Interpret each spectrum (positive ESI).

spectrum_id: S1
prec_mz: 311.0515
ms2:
  70.9948: 26
  112.0218: 40
  114.0370: 27
  120.0444: 20
  158.0274: 87  # C6H8NO2S+ (loss of C7H7NOS)
  173.0717: 39
  190.0323: 999
  191.0358: 114
  192.0280: 43
  226.2171: 201
  277.0645: 43  # C13H13N2O3S+ (loss of H2S)
  311.0518: 88  # C13H15N2O3S2+ (precursor)
Call: Likely O=C(O)C1CSC(C2CSC(c3ccccc3O)=N2)N1 (C13H14N2O3S2, [M+H]+). Likely class: Carboxylic acids and derivatives. tR 14.5 min.
Ranked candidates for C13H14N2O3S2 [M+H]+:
74% O=C(O)C1CSC(C2CSC(c3ccccc3O)=N2)N1
26% other

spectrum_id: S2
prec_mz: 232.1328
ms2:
  84.9605: 6
  99.9865: 7
  120.0446: 10  # C7H6NO+ (loss of C7H12O)
  143.0726: 21  # C10H9N+•
  144.0445: 29  # C9H6NO+ (loss of C5H12O)
  144.0784: 5
  159.0683: 168  # C10H9NO+•
  160.0716: 25
  162.0552: 121  # C9H8NO2+ (loss of C5H10)
  163.0582: 9
  171.1031: 6
  172.0761: 42  # C11H10NO+ (loss of C3H8O)
  173.0836: 17  # C11H11NO+•
  174.0552: 5
  175.0631: 7
  184.0756: 11  # C12H10NO+ (loss of C2H8O)
  186.0915: 120  # C12H12NO+ (loss of C2H6O)
  187.0934: 15
  189.0494: 9
  205.0444: 6
  214.1230: 132  # C14H16NO+ (loss of H2O)
  215.1258: 20
  222.0215: 7
  232.1334: 999  # C14H18NO2+ (precursor)
Call: Tentatively 1-hydroxy-2-pentylquinolin-4-one, CCCCCc1cc(=O)c2ccccc2n1O (C14H17NO2, [M+H]+). Likely class: Quinolines and derivatives. tR 14.5 min.
Ranked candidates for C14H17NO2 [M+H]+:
55% 1-hydroxy-2-pentylquinolin-4-one, CCCCCc1cc(=O)c2ccccc2n1O
45% other

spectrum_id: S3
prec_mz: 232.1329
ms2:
  84.9596: 12
  94.0651: 6
  99.9866: 10
  120.0451: 15  # C7H6NO+ (loss of C7H12O)
  137.0060: 9
  143.0731: 6
  144.0442: 20  # C9H6NO+ (loss of C5H12O)
  144.0801: 5
  145.0494: 6
  158.0598: 7  # C10H8NO+ (loss of C4H10O)
  159.0681: 160  # C10H9NO+•
  160.0719: 19
  162.0550: 125  # C9H8NO2+ (loss of C5H10)
  163.0587: 19
  172.0757: 32  # C11H10NO+ (loss of C3H8O)
  173.0825: 15
  175.0636: 13
  184.0768: 9  # C12H10NO+ (loss of C2H8O)
  186.0921: 85  # C12H12NO+ (loss of C2H6O)
  187.0949: 17
  189.0480: 13
  204.0119: 8
  214.1231: 51  # C14H16NO+ (loss of H2O)
  215.1265: 7
  217.0424: 6
  222.0225: 11
  232.1335: 999  # C14H18NO2+ (precursor)
Call: Tentatively 1-hydroxy-2-pentylquinolin-4-one, CCCCCc1cc(=O)c2ccccc2n1O (C14H17NO2, [M+H]+). tR 14.6 min.
Ranked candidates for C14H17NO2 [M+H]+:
56% 1-hydroxy-2-pentylquinolin-4-one, CCCCCc1cc(=O)c2ccccc2n1O
44% other

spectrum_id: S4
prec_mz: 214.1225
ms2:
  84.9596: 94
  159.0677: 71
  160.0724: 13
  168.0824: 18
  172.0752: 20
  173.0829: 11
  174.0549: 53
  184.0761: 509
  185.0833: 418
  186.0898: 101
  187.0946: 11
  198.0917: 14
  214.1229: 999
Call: Formula candidates: C14H16NO+, score 0.93. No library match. tR 14.6 min.

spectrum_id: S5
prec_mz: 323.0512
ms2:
  90.0373: 23
  100.0217: 101  # C4H6NS+
  102.0373: 154  # C4H8NS+
  102.0551: 56  # C4H8NO2+
  114.0374: 28
  120.0445: 28
  126.0372: 53  # C6H8NS+ (loss of C8H7NO3S)
  128.0530: 85  # C6H10NS+ (loss of C8H5NO3S)
  128.9830: 35
  146.0273: 199  # C5H8NO2S+ (loss of C9H7NOS)
  172.0429: 84  # C7H10NO2S+ (loss of C7H5NOS)
  178.0324: 418  # C9H8NOS+ (loss of C5H7NO2S)
  179.0356: 43
  189.0484: 22
  190.0324: 352
  191.0377: 60
  192.0478: 36
  204.0480: 22
  206.0295: 21
  219.0590: 999  # C11H11N2OS+ (loss of C3H4O2S)
  220.0622: 154
  221.0551: 50
  222.0045: 124  # C10H8NOS2+ (loss of C4H7NO2)
  233.0744: 35
  236.0207: 25
  245.0750: 21
  279.0623: 71  # C13H15N2OS2+ (loss of CO2)
  323.0520: 33  # C14H15N2O3S2+ (precursor)
Call: Tentatively CN1C(C(=O)O)CSC1c1csc(-c2ccccc2O)n1 or a related isomer (C14H14N2O3S2, [M+H]+). tR 14.6 min.
Ranked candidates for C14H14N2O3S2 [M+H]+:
49% CN1C(C(=O)O)CSC1c1csc(-c2ccccc2O)n1
51% other

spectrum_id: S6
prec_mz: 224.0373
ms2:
  58.9949: 65  # C2H3S+ (loss of C8H7NO3)
  86.9900: 126  # C3H3OS+ (loss of C7H7NO2)
  105.0009: 51  # C3H5O2S+ (loss of C7H5NO)
  120.0445: 999  # C7H6NO+ (loss of C3H4O2S)
  121.0479: 74
  132.0444: 51  # C8H6NO+ (loss of C2H4O2S)
  176.0166: 322  # C9H6NOS+ (loss of CH4O2)
  177.0198: 61
  178.0323: 832  # C9H8NOS+ (loss of CH2O2)
  179.0353: 96
  180.0279: 32
  204.0117: 407
  205.0152: 92
  206.0079: 38
  208.0429: 74
  222.0223: 961
  224.0379: 247  # C10H10NO3S+ (precursor)
Call: Tentatively Dihydroaeruginoic acid, O=C(O)C1CSC(c2ccccc2O)=N1 or a related isomer (C10H9NO3S, [M+H]+). tR 14.6 min.
Ranked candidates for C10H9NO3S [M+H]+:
29% Dihydroaeruginoic acid, O=C(O)C1CSC(c2ccccc2O)=N1
4% O=C(O)C1CSC(c2ccc(O)cc2)=N1
67% other

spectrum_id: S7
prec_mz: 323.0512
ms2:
  100.0216: 98  # C4H6NS+
  102.0373: 157  # C4H8NS+
  102.0551: 52  # C4H8NO2+
  114.0373: 26
  120.0445: 25
  126.0375: 53  # C6H8NS+ (loss of C8H7NO3S)
  128.0530: 38
  128.9828: 35
  146.0272: 188  # C5H8NO2S+ (loss of C9H7NOS)
  172.0430: 38
  178.0323: 441  # C9H8NOS+ (loss of C5H7NO2S)
  179.0356: 52
  180.0282: 20
  190.0324: 291
  191.0378: 58
  192.0475: 31
  204.0480: 21
  219.0589: 999  # C11H11N2OS+ (loss of C3H4O2S)
  220.0620: 147
  221.0551: 44
  222.0044: 122  # C10H8NOS2+ (loss of C4H7NO2)
  233.0746: 33
  236.0202: 27
  245.0747: 27
  279.0624: 71  # C13H15N2OS2+ (loss of CO2)
  323.0527: 29  # C14H15N2O3S2+ (precursor)
Call: Tentatively CN1C(C(=O)O)CSC1c1csc(-c2ccccc2O)n1 or a related isomer (C14H14N2O3S2, [M+H]+). tR 14.6 min.
Ranked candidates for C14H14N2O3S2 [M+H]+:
50% CN1C(C(=O)O)CSC1c1csc(-c2ccccc2O)n1
50% other

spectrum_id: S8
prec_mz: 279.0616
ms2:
  100.0216: 310  # C4H6NS+ (loss of C9H9NOS)
  101.0245: 22
  102.0174: 29
  102.0370: 140  # C4H8NS+ (loss of C9H7NOS)
  120.0449: 41  # C7H6NO+ (loss of C6H9NS2)
  178.0325: 283  # C9H8NOS+ (loss of C4H7NS)
  179.0355: 34
  180.0484: 46  # C9H10NOS+ (loss of C4H5NS)
  189.0489: 24
  190.0321: 122
  191.0402: 40
  192.0469: 32
  204.0473: 27
  218.0264: 29
  219.0589: 999  # C11H11N2OS+ (loss of C2H4S)
  220.0622: 150
  221.0546: 27
  222.0040: 52  # C10H8NOS2+ (loss of C3H7N)
  236.0199: 64  # C11H10NOS2+ (loss of C2H5N)
  279.0618: 40  # C13H15N2OS2+ (precursor)
Call: C13H15N2OS2+; most likely C13H14N2OS2 as [M+H]+. No structure assigned. tR 14.7 min.

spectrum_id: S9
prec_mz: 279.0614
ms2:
  83.0608: 26
  100.0217: 255  # C4H6NS+ (loss of C9H9NOS)
  102.0373: 143  # C4H8NS+ (loss of C9H7NOS)
  120.0452: 28
  178.0325: 287  # C9H8NOS+ (loss of C4H7NS)
  179.0359: 39
  190.0322: 122
  191.0402: 29
  219.0590: 999  # C11H11N2OS+ (loss of C2H4S)
  220.0619: 125
  222.0054: 46
  236.0195: 48  # C11H10NOS2+ (loss of C2H5N)
  279.0623: 26  # C13H15N2OS2+ (precursor)
Call: C13H15N2OS2+; most likely C13H14N2OS2 as [M+H]+. No structure assigned. tR 14.7 min.

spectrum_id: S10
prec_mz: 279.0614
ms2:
  61.0099: 32
  84.9602: 23
  100.0217: 399  # C4H6NS+ (loss of C9H9NOS)
  101.0243: 22
  102.0374: 205  # C4H8NS+ (loss of C9H7NOS)
  120.0448: 47  # C7H6NO+ (loss of C6H9NS2)
  178.0327: 347  # C9H8NOS+ (loss of C4H7NS)
  179.0354: 39
  180.0283: 38
  190.0327: 163
  191.0392: 65
  192.0474: 42  # C10H10NOS+ (loss of C3H5NS)
  213.9227: 22
  219.0593: 999  # C11H11N2OS+ (loss of C2H4S)
  220.0622: 137
  221.0561: 29
  222.0048: 93  # C10H8NOS2+ (loss of C3H7N)
  236.0200: 63  # C11H10NOS2+ (loss of C2H5N)
  248.0222: 23
  279.0630: 32  # C13H15N2OS2+ (precursor)
Call: C13H15N2OS2+; most likely C13H14N2OS2 as [M+H]+. No structure assigned. tR 14.8 min.

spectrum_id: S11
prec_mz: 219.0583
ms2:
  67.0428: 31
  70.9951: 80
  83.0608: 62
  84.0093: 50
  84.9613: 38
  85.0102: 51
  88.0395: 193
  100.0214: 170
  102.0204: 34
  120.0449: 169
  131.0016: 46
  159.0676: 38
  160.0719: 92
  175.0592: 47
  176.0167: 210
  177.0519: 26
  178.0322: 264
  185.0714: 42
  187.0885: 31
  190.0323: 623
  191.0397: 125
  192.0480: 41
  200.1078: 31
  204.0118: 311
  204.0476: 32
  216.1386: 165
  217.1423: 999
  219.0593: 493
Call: Ion formula probably C11H11N2OS+. tR 14.8 min.

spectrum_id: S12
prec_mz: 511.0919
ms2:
  82.0650: 69  # C5H8N+
  94.0651: 43  # C6H8N+
  100.0218: 78  # C4H6NS+
  128.0531: 864  # C6H10NS+
  129.0563: 65
  146.0274: 334  # C5H8NO2S+
  172.0429: 999  # C7H10NO2S+
  173.0468: 81
  174.0387: 50
  189.0489: 71  # C10H9N2S+
  206.0308: 147  # C7H12NO2S2+
  222.0227: 44  # C10H8NO3S+
  236.0205: 67  # C11H10NOS2+
  245.0748: 48
  306.0700: 286  # C17H12N3OS+
  307.0728: 52
  321.0369: 97
  323.0315: 76
  334.0684: 97
  364.0575: 68  # C19H14N3OS2+ (loss of C5H9NO2S)
  366.0734: 293  # C19H16N3OS2+ (loss of C5H7NO2S)
  367.0764: 68
  376.0579: 508  # C20H14N3OS2+ (loss of C4H9NO2S)
  377.0608: 130
  378.0555: 52
  378.0724: 99  # C20H16N3OS2+ (loss of C4H7NO2S)
  410.0447: 44  # C20H16N3OS3+ (loss of C4H7NO2)
  511.0937: 197  # C24H23N4O3S3+ (precursor)
Call: C24H23N4O3S3+; most likely C24H22N4O3S3 as [M+H]+. No structure assigned. tR 14.8 min.

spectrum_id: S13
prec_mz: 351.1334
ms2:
  146.0603: 258  # C9H8NO+
  147.0640: 26
  164.0710: 190  # C9H10NO2+ (loss of C11H9NO2)
  172.0762: 264  # C11H10NO+ (loss of C9H9NO3)
  173.0793: 31
  188.0710: 404  # C11H10NO2+ (loss of C9H9NO2)
  189.0746: 58
  190.0865: 327  # C11H12NO2+ (loss of C9H7NO2)
  191.0900: 49
  214.0865: 110  # C13H12NO2+ (loss of C7H7NO2)
  215.0896: 24
  331.1083: 72
  333.1237: 999  # C20H17N2O3+ (loss of H2O)
  334.1272: 242
  335.1303: 36
  351.1344: 173  # C20H19N2O4+ (precursor)
Call: C20H19N2O4+; most likely C20H18N2O4 as [M+H]+. No structure assigned. tR 14.8 min.

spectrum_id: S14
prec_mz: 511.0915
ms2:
  82.0652: 74  # C5H8N+
  95.0730: 41
  100.0216: 80  # C4H6NS+
  128.0530: 867  # C6H10NS+
  129.0562: 61
  130.0490: 42
  136.0219: 40  # C7H6NS+
  146.0273: 325  # C5H8NO2S+
  172.0429: 999  # C7H10NO2S+
  173.0462: 100
  174.0390: 46
  189.0483: 51  # C10H9N2S+
  206.0308: 118  # C7H12NO2S2+
  236.0201: 58  # C11H10NOS2+
  245.0748: 37
  306.0700: 275  # C17H12N3OS+
  307.0734: 57
  323.0313: 68
  334.0679: 50
  364.0574: 61  # C19H14N3OS2+ (loss of C5H9NO2S)
  366.0731: 262  # C19H16N3OS2+ (loss of C5H7NO2S)
  367.0760: 65
  376.0577: 475  # C20H14N3OS2+ (loss of C4H9NO2S)
  377.0607: 121
  378.0549: 45
  378.0722: 82  # C20H16N3OS2+ (loss of C4H7NO2S)
  410.0454: 44  # C20H16N3OS3+ (loss of C4H7NO2)
  511.0933: 189  # C24H23N4O3S3+ (precursor)
Call: C24H23N4O3S3+; most likely C24H22N4O3S3 as [M+H]+. No structure assigned. tR 14.8 min.

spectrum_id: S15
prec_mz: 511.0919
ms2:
  82.0652: 56  # C5H8N+
  94.0652: 37
  95.0729: 40
  100.0216: 71  # C4H6NS+
  128.0530: 831  # C6H10NS+
  129.0560: 61
  130.0488: 35
  146.0273: 329  # C5H8NO2S+
  172.0429: 999  # C7H10NO2S+
  173.0466: 94
  174.0388: 47
  177.0484: 36
  189.0485: 58  # C10H9N2S+
  206.0308: 115  # C7H12NO2S2+
  236.0203: 51  # C11H10NOS2+
  306.0699: 680  # C17H12N3OS+
  307.0734: 138
  323.0313: 58
  334.0684: 73
  364.0576: 57  # C19H14N3OS2+ (loss of C5H9NO2S)
  366.0734: 232  # C19H16N3OS2+ (loss of C5H7NO2S)
  367.0761: 50
  376.0576: 410  # C20H14N3OS2+ (loss of C4H9NO2S)
  377.0608: 101
  378.0565: 40
  378.0722: 72  # C20H16N3OS2+ (loss of C4H7NO2S)
  410.0456: 39
  511.0931: 171  # C24H23N4O3S3+ (precursor)
Call: C24H23N4O3S3+; most likely C24H22N4O3S3 as [M+H]+. No structure assigned. tR 14.9 min.

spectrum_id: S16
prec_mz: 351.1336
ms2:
  146.0602: 597  # C9H8NO+
  147.0635: 61
  162.0556: 24
  164.0709: 482  # C9H10NO2+ (loss of C11H9NO2)
  165.0743: 55
  172.0760: 451  # C11H10NO+ (loss of C9H9NO3)
  173.0795: 58
  188.0709: 685  # C11H10NO2+ (loss of C9H9NO2)
  189.0740: 93
  190.0865: 477  # C11H12NO2+ (loss of C9H7NO2)
  191.0898: 67
  214.0865: 155  # C13H12NO2+ (loss of C7H7NO2)
  215.0900: 23
  303.1133: 35
  331.1082: 139
  332.1118: 33
  333.1237: 999  # C20H17N2O3+ (loss of H2O)
  334.1271: 236
  335.1304: 33
  351.1346: 168  # C20H19N2O4+ (precursor)
Call: C20H19N2O4+; most likely C20H18N2O4 as [M+H]+. No structure assigned. tR 14.9 min.

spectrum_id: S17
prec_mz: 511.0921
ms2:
  82.0651: 36
  94.0652: 32
  95.0730: 28
  100.0216: 47  # C4H6NS+
  128.0530: 547  # C6H10NS+
  129.0562: 38
  146.0273: 221  # C5H8NO2S+
  172.0430: 682  # C7H10NO2S+
  173.0473: 64
  174.0393: 27
  189.0486: 47  # C10H9N2S+
  190.0323: 31
  206.0307: 86  # C7H12NO2S2+
  236.0203: 35
  306.0699: 999  # C17H12N3OS+
  307.0729: 200
  308.0675: 46
  323.0308: 44
  334.0680: 77
  335.0751: 30
  340.0576: 43  # C17H14N3OS2+ (loss of C7H9NO2S)
  364.0577: 41  # C19H14N3OS2+ (loss of C5H9NO2S)
  366.0736: 161  # C19H16N3OS2+ (loss of C5H7NO2S)
  367.0764: 37
  376.0576: 290  # C20H14N3OS2+ (loss of C4H9NO2S)
  377.0604: 74
  378.0726: 75  # C20H16N3OS2+ (loss of C4H7NO2S)
  511.0931: 122  # C24H23N4O3S3+ (precursor)
Call: C24H23N4O3S3+; most likely C24H22N4O3S3 as [M+H]+. No structure assigned. tR 14.9 min.

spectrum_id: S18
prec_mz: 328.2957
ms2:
  86.0600: 130  # C4H8NO+
  128.0533: 21
  190.0325: 28
  191.0355: 28
  226.2170: 999  # C14H28NO+ (loss of C4H10N2O)
  227.2203: 168
  328.2967: 22  # C18H38N3O2+ (precursor)
Call: C18H38N3O2+; most likely C18H37N3O2 as [M+H]+. No structure assigned. tR 14.9 min.
Ranked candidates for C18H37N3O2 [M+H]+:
20% CCCCCCCCCCCC(=O)NCCNCCNC(C)=O (in silico)
80% other

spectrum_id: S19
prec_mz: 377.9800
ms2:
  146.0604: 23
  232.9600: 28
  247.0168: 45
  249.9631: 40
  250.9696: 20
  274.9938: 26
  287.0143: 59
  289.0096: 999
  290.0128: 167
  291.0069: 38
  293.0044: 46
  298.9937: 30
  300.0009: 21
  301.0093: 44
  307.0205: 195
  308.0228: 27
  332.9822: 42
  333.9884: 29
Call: Reads as iron adduct ion (FeC12H15O8Cl+). A better scan would help confirm this. tR 14.9 min.

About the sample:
Species: Pseudomonas aeruginosa
Instrument: maXis
Preparation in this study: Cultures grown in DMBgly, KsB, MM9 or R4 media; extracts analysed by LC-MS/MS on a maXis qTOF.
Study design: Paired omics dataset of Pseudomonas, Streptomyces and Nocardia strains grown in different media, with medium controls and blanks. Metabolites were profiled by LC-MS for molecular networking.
Medium: DMBgly
Strain: TUEPA
Project: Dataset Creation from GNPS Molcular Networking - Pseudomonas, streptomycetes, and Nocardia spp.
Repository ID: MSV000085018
